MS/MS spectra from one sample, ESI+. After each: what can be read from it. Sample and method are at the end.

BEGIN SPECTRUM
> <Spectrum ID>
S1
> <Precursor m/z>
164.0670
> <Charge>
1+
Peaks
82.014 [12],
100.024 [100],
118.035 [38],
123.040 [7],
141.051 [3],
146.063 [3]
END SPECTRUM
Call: Likely magnesium adduct ion: MgC6H10N3O+. RT = 0.6 min

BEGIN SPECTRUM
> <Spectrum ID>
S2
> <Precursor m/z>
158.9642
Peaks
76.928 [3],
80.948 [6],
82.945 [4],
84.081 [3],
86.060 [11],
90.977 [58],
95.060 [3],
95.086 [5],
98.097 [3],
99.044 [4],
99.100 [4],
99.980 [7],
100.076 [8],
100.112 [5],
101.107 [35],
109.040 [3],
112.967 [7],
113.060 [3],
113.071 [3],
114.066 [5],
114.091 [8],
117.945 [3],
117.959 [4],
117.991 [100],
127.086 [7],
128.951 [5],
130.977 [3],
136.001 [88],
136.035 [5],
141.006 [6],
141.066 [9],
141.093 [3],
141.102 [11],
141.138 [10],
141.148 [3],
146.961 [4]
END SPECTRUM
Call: Likely inorganic or metal-containing ion. A better scan would help confirm this. RT = 0.6 min

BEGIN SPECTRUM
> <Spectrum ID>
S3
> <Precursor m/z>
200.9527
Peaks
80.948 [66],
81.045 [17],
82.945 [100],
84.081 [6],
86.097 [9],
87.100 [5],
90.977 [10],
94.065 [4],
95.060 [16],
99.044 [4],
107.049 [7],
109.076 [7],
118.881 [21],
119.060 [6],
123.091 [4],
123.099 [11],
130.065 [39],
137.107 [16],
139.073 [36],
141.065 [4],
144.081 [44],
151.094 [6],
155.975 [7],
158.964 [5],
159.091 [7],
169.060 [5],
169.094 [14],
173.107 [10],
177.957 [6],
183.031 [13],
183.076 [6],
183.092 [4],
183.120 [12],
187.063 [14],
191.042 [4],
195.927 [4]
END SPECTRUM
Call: Likely inorganic or metal-containing ion. A better scan would help confirm this. RT = 0.7 min

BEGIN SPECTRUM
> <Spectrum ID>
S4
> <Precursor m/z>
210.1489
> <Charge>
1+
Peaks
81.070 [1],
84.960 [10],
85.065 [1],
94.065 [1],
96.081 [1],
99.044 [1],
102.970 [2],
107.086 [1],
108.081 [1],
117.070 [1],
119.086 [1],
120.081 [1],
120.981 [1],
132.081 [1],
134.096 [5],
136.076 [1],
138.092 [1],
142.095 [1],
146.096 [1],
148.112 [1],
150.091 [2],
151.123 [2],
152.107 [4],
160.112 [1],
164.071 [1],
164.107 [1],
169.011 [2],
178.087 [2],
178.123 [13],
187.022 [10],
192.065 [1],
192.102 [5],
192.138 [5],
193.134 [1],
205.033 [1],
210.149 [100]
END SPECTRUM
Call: Tentative composition C12H20NO2+. Another ion of the same compound would help confirm this. RT = 0.7 min

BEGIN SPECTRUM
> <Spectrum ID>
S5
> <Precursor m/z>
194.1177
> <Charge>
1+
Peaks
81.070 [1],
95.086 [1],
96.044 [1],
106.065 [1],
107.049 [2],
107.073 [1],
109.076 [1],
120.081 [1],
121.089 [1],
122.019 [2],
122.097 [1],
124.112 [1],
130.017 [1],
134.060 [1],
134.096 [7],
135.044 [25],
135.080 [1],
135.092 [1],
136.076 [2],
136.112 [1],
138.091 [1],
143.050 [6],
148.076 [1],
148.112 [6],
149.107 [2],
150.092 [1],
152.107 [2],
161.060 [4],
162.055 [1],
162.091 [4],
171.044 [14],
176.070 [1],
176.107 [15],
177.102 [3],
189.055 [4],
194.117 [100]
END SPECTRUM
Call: C11H16NO2+; most likely C11H15NO2 as [M+H]+. No structure assigned. RT = 0.7 min.
Assigned peaks: m/z 194.117 C11H16NO2+ precursor | m/z 176.107 C11H14NO+ loss of H2O | m/z 162.091 C10H12NO+ loss of CH4O | m/z 152.107 C9H14NO+ loss of C2H2O | m/z 148.112 C10H14N+ loss of CH2O2 | m/z 148.076 C9H10NO+ loss of C2H6O | m/z 136.076 C8H10NO+ loss of C3H6O | m/z 135.044 C8H7O2+ loss of C3H9N | m/z 134.096 C9H12N+ loss of C2H4O2 | m/z 124.112 C8H14N+ loss of C3H2O2 | m/z 120.081 C8H10N+ loss of C3H6O2 | m/z 107.049 C7H7O+ loss of C4H9NO

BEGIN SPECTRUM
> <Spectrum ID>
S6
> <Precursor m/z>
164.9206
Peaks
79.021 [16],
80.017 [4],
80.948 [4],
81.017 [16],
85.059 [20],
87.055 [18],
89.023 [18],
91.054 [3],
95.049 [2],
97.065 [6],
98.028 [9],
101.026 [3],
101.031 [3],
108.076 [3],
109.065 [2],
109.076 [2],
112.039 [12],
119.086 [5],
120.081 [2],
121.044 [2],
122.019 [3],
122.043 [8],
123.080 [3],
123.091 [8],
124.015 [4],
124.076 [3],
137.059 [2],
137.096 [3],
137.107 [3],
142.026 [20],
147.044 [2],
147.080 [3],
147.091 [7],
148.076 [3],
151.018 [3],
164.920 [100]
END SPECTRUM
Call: No confident match or formula. RT = 0.7 min

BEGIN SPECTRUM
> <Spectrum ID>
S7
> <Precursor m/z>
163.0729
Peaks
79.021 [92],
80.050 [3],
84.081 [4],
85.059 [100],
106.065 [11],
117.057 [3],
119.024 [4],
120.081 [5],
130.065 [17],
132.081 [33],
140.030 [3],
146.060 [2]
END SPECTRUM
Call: Fragments with one fitting formula: 106.065 C7H8N+. RT = 0.8 min

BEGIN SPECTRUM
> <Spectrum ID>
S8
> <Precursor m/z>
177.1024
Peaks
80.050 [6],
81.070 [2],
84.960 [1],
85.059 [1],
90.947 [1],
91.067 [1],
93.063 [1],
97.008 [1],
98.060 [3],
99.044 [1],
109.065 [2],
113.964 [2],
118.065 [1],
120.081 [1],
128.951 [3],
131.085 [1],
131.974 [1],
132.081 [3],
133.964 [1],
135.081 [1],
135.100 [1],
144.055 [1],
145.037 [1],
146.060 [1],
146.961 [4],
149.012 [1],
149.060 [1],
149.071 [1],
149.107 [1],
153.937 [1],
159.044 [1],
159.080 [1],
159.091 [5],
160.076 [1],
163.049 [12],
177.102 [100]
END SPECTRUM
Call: Ion formula C10H13N2O+; adduct and structure open. RT = 0.8 min.
Assigned peaks: m/z 177.102 C10H13N2O+ precursor | m/z 160.076 C10H10NO+ loss of NH3 | m/z 159.091 C10H11N2+ loss of H2O | m/z 149.107 C9H13N2+ loss of CO | m/z 149.071 C8H9N2O+ loss of C2H4 | m/z 146.060 C9H8NO+ loss of CH5N | m/z 135.081 C9H11O+ loss of CH2N2 | m/z 132.081 C9H10N+ loss of CH3NO | m/z 120.081 C8H10N+ loss of C2H3NO | m/z 118.065 C8H8N+ loss of C2H5NO | m/z 109.065 C7H9O+ loss of C3H4N2 | m/z 98.060 C5H8NO+ loss of C5H5N | m/z 81.070 C6H9+ loss of C4H4N2O | m/z 80.050 C5H6N+ loss of C5H7NO

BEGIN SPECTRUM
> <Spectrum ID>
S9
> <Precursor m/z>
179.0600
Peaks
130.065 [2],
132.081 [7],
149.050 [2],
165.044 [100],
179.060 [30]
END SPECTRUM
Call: Likely calcium adduct ion: CaC6H11N4+. RT = 0.8 min

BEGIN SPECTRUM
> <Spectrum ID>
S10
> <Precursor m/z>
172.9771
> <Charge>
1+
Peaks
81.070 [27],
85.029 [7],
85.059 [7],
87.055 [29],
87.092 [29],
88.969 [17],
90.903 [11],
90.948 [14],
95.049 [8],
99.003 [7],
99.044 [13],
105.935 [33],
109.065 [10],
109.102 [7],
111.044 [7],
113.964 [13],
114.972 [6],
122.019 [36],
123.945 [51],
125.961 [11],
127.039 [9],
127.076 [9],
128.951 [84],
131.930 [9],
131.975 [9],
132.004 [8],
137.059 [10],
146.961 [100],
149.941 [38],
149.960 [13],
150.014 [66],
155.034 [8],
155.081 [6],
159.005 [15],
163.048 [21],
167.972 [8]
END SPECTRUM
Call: Likely inorganic or metal-containing ion. RT = 0.9 min

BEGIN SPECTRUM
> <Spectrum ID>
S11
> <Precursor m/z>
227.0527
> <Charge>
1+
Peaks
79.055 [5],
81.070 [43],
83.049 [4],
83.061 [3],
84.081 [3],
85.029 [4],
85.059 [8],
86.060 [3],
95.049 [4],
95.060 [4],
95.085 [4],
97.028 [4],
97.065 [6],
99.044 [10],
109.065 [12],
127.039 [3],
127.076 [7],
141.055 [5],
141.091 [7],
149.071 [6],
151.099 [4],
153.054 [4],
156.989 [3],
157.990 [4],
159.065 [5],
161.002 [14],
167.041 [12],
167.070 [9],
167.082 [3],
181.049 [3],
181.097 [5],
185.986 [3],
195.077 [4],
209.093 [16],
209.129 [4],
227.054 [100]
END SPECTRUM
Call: C8H12NaO6+; most likely C8H12O6 as [M+Na]+. No structure assigned. Another ion of the same compound would help confirm this. RT = 0.9 min.
Assigned peaks: m/z 227.054 C8H12NaO6+ precursor | m/z 159.065 C7H11O4+ loss of CHNaO2 | m/z 153.054 C8H9O3+ loss of H3NaO3 | m/z 141.055 C7H9O3+ loss of CH3NaO3 | m/z 127.039 C6H7O3+ | m/z 109.065 C7H9O+ | m/z 99.044 C5H7O2+ | m/z 97.065 C6H9O+ | m/z 97.028 C5H5O2+ | m/z 95.049 C6H7O+ | m/z 85.029 C4H5O2+ | m/z 83.049 C5H7O+ | m/z 81.070 C6H9+ | m/z 79.055 C6H7+

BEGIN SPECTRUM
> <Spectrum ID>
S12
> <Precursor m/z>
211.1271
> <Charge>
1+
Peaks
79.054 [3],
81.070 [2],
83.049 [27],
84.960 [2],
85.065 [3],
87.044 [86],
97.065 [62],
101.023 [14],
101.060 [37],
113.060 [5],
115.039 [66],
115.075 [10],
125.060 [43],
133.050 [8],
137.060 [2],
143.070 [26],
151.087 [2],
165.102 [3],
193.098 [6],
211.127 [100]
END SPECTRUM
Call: Unassigned. RT = 0.9 min

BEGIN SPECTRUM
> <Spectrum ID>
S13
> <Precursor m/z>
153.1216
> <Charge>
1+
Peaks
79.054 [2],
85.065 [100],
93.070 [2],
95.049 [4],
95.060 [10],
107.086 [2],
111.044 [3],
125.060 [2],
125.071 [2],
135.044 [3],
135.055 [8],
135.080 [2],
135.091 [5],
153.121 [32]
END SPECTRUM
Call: Not annotated. RT = 0.9 min

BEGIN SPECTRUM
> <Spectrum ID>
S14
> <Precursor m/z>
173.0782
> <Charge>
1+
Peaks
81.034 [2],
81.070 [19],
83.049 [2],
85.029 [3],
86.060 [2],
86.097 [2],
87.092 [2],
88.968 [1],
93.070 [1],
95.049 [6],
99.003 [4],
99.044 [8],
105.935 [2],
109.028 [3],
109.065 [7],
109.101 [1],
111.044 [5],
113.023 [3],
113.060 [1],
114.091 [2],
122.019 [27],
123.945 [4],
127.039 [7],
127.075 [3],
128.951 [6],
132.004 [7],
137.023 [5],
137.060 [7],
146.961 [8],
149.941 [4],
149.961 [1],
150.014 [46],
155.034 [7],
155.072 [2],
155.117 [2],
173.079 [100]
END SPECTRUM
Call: Tentative composition C6H14NaO4+. RT = 1.0 min

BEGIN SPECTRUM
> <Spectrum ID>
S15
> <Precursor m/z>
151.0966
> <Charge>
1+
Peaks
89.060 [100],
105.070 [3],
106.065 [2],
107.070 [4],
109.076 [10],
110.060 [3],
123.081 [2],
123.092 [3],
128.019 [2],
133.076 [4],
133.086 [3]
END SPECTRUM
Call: Likely Triethylene glycol, OCCOCCOCCO (C6H14O4, [M+H]+). Class: Organooxygen compounds. RT = 1.0 min.
Chance of each structure for C6H14O4 [M+H]+: Triethylene glycol, OCCOCCOCCO 79% | none of these 21%
Assigned peaks: m/z 89.060 C4H9O2+ loss of C2H6O2

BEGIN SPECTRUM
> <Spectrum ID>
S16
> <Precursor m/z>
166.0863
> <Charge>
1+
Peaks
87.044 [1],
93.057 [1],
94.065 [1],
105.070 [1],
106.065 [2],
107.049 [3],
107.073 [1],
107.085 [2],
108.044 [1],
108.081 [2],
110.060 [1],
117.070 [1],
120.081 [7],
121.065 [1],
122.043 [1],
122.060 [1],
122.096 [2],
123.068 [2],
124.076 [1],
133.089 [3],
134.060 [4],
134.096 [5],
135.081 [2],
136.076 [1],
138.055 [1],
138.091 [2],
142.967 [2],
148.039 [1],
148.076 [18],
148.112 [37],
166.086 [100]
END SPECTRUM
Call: Tentative composition C9H12NO2+. RT = 1.0 min

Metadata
Source given for the study: environmental samples
MS platform: Q Exactive
Sample metadata: material: aerosol filter extract
Data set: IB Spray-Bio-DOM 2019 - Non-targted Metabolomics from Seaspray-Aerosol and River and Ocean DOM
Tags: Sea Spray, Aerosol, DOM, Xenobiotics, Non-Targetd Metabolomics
